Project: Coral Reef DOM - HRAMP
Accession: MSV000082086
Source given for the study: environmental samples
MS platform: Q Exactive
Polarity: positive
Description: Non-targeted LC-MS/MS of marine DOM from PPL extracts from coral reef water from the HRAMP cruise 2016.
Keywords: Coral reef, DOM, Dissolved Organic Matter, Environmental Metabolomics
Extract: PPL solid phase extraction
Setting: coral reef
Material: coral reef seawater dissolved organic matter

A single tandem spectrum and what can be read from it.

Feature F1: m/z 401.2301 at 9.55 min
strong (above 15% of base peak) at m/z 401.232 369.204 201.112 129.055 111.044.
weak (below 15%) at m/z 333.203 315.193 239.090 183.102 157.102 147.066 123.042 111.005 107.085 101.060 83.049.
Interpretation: Fragments with one fitting formula: 129.055 C6H9O3+, 111.044 C6H7O2+, 101.060 C5H9O2+.
